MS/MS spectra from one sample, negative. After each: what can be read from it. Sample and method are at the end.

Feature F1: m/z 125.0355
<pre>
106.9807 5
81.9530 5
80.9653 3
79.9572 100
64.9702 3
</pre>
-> The ion is C5H5N2O2-. A better scan would help confirm this. The spectrum may be mixed. Elutes at 4.1 min. Energy setting: 30.

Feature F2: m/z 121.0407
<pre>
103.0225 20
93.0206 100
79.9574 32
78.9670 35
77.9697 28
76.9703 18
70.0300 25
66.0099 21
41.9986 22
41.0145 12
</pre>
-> No confident formula. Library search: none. The spectrum may be mixed. Elutes at 4.1 min. Energy setting: 30.

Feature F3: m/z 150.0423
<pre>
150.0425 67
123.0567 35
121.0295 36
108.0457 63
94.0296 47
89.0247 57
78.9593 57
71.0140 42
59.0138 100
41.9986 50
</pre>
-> Ion C5H4N5O-, likely [M-H]- of C5H5N5O; structure open. Elutes at 4.2 min. Energy setting: 30.

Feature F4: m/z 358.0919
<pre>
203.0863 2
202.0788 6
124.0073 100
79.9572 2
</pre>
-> Candidate ion formulas, none certain: C19H17FNO3S- 0.28. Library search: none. Elutes at 4.2 min. Energy setting: 30.

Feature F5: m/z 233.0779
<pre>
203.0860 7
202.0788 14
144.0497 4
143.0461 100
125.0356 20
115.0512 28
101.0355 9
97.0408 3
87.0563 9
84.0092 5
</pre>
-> Tentatively O=CNCC(=O)NC1OC(CO)C(O)C1O (C8H14N2O6, [M-H]-). (p = 0.53). Elutes at 4.2 min. Energy setting: 30.
Ranked candidates for C8H14N2O6 [M-H]-: O=CNCC(=O)NC1OC(CO)C(O)C1O: 0.53; NC(=O)CN(C=O)C1OC(CO)C(O)C1O: 0.03; O=CNCC(=O)NC1OCC(O)C(O)C1O (in silico): 0.03; something else: 0.41
Peak formulas, by exact mass: 84.0092 C3H2NO2-; 87.0563 C3H7N2O-; 101.0355 C3H5N2O2-; 115.0512 C4H7N2O2-; 125.0356 C5H5N2O2-; 143.0461 C5H7N2O3-

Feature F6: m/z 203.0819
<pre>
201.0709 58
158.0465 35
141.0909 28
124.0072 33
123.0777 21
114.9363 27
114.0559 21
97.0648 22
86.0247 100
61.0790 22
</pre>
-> Small ions: 114.0559 C5H8NO2-, 86.0247 C3H4NO2-. No confident formula. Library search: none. The spectrum may be mixed. Elutes at 4.2 min. Energy setting: 30.

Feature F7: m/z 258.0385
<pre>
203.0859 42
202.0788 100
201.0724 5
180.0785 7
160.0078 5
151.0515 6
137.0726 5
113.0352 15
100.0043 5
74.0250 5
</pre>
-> Small ions: 113.0352 C4H5N2O2-, 100.0043 C3H2NO3-. No confident formula. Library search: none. The spectrum may be mixed. Elutes at 4.2 min. Energy setting: 30.

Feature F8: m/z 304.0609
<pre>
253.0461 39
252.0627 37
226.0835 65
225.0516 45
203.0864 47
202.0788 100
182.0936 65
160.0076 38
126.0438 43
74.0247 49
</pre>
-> Ion C10H14N3O6S-, likely [M-H]- of C10H15N3O6S; structure open. (p = 0.77). Elutes at 4.2 min. Energy setting: 30.
Peak formulas, by exact mass: 74.0247 C2H4NO2-; 126.0438 C5H6N2O2-•; 160.0076 C5H6NO3S-; 182.0936 C8H12N3O2-; 225.0516 C9H9N2O5-; 226.0835 C9H12N3O4-; 252.0627 C10H10N3O5-; 253.0461 C10H9N2O6-

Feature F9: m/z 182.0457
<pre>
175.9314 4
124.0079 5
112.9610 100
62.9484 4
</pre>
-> Best ion formula, uncertain: C8H8NO4-. This ion alone may not settle the call. Some main peaks are unassigned, so the spectrum may be mixed. Elutes at 4.2 min. Energy setting: 30.

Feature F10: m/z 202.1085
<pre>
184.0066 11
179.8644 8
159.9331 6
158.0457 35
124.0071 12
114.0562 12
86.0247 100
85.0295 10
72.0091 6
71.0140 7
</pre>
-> Best ion formula, uncertain: C9H16NO4-. (p = 0.80). Elutes at 4.2 min. Energy setting: 30.
Peak formulas, by exact mass: 71.0140 C3H3O2-; 72.0091 C2H2NO2-; 85.0295 C4H5O2-; 86.0247 C3H4NO2-; 114.0562 C5H8NO2-; 158.0457 C6H8NO4-

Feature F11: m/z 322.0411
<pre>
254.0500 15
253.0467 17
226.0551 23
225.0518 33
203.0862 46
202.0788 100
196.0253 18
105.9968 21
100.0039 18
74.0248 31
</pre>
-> Small ions: 100.0039 C3H2NO3-, 74.0248 C2H4NO2-. No confident formula. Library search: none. Elutes at 4.2 min. Energy setting: 30.

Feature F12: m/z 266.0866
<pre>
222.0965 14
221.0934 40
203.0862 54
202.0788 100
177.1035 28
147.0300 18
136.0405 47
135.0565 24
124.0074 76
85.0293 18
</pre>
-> Best ion formula, uncertain: C12H13N2O5-. What was isolated is the M+1 isotope of that ion. Elutes at 4.2 min. Energy setting: 30.

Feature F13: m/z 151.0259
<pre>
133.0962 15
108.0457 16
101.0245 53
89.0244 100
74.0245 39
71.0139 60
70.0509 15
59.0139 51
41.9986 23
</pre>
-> Small ions: 101.0245 C4H5O3-, 89.0244 C3H5O3-, 74.0245 C2H4NO2-, 71.0139 C3H3O2-, 59.0139 C2H3O2-. No confident formula. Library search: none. Elutes at 4.2 min. Energy setting: 30.

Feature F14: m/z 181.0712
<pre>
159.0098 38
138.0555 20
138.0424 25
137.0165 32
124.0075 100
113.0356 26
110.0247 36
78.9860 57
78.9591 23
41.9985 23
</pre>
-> Small ions: 113.0356 C4H5N2O2-, 110.0247 C5H4NO2-. No confident formula. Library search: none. Elutes at 4.3 min. Energy setting: 30.

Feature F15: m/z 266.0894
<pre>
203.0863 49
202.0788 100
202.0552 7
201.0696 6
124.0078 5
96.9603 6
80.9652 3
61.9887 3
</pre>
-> Best ion formula, uncertain: C10H12N5O4-. Some main peaks are unassigned, so the spectrum may be mixed. Elutes at 4.3 min. Energy setting: 30.

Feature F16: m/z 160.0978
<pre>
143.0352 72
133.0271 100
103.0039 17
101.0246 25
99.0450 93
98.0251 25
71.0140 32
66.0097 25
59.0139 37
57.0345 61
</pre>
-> Best ion formula, uncertain: C7H14NO3-. (p = 0.66). Elutes at 4.3 min. Energy setting: 30.
Peak formulas, by exact mass: 57.0345 C3H5O-; 59.0139 C2H3O2-; 71.0140 C3H3O2-; 98.0251 C4H4NO2-; 99.0450 C5H7O2-; 101.0246 C4H5O3-

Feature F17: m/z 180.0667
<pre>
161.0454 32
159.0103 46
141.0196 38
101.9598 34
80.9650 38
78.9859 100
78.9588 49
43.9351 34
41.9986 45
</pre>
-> Ion C9H10NO3-, likely [M-H]- of C9H11NO3; structure open. Some main peaks are unassigned, so the spectrum may be mixed. Elutes at 4.3 min. Energy setting: 30.

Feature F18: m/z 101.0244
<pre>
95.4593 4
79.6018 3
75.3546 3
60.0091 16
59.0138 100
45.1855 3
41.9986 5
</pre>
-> Ion C4H5O3-, likely [M-H]- of C4H6O3; structure open. (p = 0.91). Elutes at 4.3 min. Energy setting: 30.
Ranked candidates for C4H6O3 [M-H]-: Acetic anhydride, CC(=O)OC(C)=O: 0.18; something else: 0.82
Peak formulas, by exact mass: 59.0138 C2H3O2-

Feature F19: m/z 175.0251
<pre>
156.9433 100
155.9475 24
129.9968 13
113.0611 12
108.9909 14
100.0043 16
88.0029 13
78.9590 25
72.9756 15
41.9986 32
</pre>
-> Likely inorganic or metal-containing ion. (p = 0.80) The spectrum may be mixed. Elutes at 4.3 min. Energy setting: 30.

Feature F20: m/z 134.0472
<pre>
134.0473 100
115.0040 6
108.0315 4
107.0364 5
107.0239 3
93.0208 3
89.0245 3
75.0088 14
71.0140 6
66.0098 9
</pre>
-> The ion is C5H4N5-. Elutes at 4.4 min. Energy setting: 30.

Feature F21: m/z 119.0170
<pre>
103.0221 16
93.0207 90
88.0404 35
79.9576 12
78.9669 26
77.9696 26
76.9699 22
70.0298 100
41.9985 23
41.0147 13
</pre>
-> Mass differences fit C3H6 to 76.9699. No confident formula. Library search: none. Elutes at 4.4 min. Energy setting: 30.

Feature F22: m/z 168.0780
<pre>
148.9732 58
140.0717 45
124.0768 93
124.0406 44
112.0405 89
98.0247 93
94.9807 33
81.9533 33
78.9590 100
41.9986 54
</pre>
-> Ion C7H10N3O2-, likely [M-H]- of C7H11N3O2; structure open. Elutes at 4.4 min. Energy setting: 30.

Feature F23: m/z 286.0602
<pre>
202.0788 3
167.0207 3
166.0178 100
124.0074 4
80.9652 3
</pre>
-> Ion C8H16NO8S-, likely [M-H]- of C8H17NO8S; structure open. (p = 0.75). Elutes at 4.4 min. Energy setting: 30.
Ranked candidates for C8H17NO8S [M-H]-: O=S(=O)(O)CCNC1OC(CO)C(O)C(O)C1O: 0.11; O=CC(NCCS(=O)(=O)O)C(O)C(O)C(O)CO (in silico): 0.06; O=C(CNCCS(=O)(=O)O)C(O)C(O)C(O)CO: 0.04; something else: 0.79
Peak formulas, by exact mass: 166.0178 C4H8NO4S-

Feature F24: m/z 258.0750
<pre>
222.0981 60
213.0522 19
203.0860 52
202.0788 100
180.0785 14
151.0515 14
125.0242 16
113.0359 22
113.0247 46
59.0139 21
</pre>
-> The ion is C8H17ClNO6-. This ion alone may not settle the call. Some main peaks are unassigned, so the spectrum may be mixed. Elutes at 4.4 min. Energy setting: 30.

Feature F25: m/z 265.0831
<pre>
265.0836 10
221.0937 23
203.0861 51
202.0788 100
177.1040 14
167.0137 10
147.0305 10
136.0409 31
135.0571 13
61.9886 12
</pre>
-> The ion is C12H13N2O5-. Some main peaks are unassigned, so the spectrum may be mixed. Elutes at 4.4 min. Energy setting: 30.

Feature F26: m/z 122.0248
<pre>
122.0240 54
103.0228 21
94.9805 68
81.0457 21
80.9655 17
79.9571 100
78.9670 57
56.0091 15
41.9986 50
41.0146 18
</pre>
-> Ion C6H4NO2-, likely [M-H]- of C6H5NO2; structure open. Elutes at 4.4 min. Energy setting: 30.

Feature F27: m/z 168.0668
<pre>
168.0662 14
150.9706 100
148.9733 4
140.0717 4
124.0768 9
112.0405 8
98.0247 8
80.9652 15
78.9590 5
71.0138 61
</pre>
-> Best ion formula, uncertain: C8H10NO3-. Some main peaks are unassigned, so the spectrum may be mixed. Elutes at 4.4 min. Energy setting: 30.

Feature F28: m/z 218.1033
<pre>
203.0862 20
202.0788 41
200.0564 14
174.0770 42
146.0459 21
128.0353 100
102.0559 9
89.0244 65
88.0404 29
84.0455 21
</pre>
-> Tentatively pantothenic acid, CC(C)(CO)C(O)C(=O)NCCC(=O)O (C9H17NO5, [M-H]-). (p = 0.52) The spectrum may be mixed. Elutes at 4.4 min. Energy setting: 30.
Ranked candidates for C9H17NO5 [M-H]-: pantothenic acid, CC(C)(CO)C(O)C(=O)NCCC(=O)O: 0.52; something else: 0.48
Peak formulas, by exact mass: 84.0455 C4H6NO-; 88.0404 C3H6NO2-; 89.0244 C3H5O3-; 102.0559 C4H8NO2-; 128.0353 C5H6NO3-; 146.0459 C5H8NO4-; 174.0770 C7H12NO4-

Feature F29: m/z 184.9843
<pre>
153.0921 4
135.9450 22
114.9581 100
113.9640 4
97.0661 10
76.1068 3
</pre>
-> Likely inorganic or metal-containing ion. (p = 0.80). Elutes at 4.4 min. Energy setting: 30.

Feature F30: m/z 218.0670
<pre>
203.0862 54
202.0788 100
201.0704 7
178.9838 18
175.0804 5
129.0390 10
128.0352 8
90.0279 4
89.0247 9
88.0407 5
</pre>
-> Best ion formula, uncertain: C8H12NO6-. This ion alone may not settle the call. Some main peaks are unassigned, so the spectrum may be mixed. Elutes at 4.4 min. Energy setting: 30.

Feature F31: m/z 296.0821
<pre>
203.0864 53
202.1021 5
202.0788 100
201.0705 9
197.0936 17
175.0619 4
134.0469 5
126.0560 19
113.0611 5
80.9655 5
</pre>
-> Small ions: 134.0469 C5H4N5-, 126.0560 C6H8NO2-, 113.0611 C6H9O2-. No confident formula. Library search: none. Elutes at 4.4 min. Energy setting: 30.

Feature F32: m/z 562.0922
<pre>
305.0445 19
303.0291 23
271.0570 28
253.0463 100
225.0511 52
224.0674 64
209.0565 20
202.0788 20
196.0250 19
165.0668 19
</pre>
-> No confident formula. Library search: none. Elutes at 4.5 min. Energy setting: 30.

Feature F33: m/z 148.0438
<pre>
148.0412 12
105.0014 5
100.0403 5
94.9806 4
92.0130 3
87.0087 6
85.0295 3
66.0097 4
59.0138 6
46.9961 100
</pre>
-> Likely Methionine, CSCCC(N)C(=O)O (C5H11NO2S, [M-H]-). (p = 0.72). Elutes at 4.5 min. Energy setting: 30.
Ranked candidates for C5H11NO2S [M-H]-: Methionine, CSCCC(N)C(=O)O: 0.72; N-hydroxy-4-methylsulfanylbutanamide, CSCCCC(=O)NO: 0.03; something else: 0.25
Peak formulas, by exact mass: 46.9961 CH3S-; 59.0138 C2H3O2- acetate or sugar cross-ring ion; 100.0403 C4H6NO2-; 105.0014 C3H5O2S-

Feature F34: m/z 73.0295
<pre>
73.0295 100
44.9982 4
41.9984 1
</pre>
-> Ion C3H5O2-, likely [M-H]- of C3H6O2; structure open. (p = 0.98). Elutes at 4.5 min. Energy setting: 30.
Ranked candidates for C3H6O2 [M-H]-: propionate, CCC(=O)O: 0.13; Hydroxyacetone, CC(=O)CO: 0.06; something else: 0.81
Peak formulas, by exact mass: 44.9982 CHO2-; 73.0295 C3H5O2- precursor

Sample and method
MS platform: Thermo Orbitrap Exploris 120
Study design: Untargeted metabolomics of wild-type and CRISPR TIGAR-knockout HT-29 Cl.16E goblet-like colon cells grown in bicarbonate-free DMEM with dialyzed serum. The design compares knockout with wild type, three biological replicates each, to see effects on the pentose phosphate pathway.
Preparation in this study: Cells scraped in cold 80% methanol, sonicated, dried under nitrogen, reconstituted; HILIC (BEH Amide) negative-mode Orbitrap Exploris 120, m/z 70-1050, MS2 HCD; pooled QC injected every 10 runs.
Run type: pooled QC
This injection: chromatography: HILIC; ACQUITY UPLC BEH Amide (150 x 2.1 mm, 1.7 μm); material: Tumor cells
Title: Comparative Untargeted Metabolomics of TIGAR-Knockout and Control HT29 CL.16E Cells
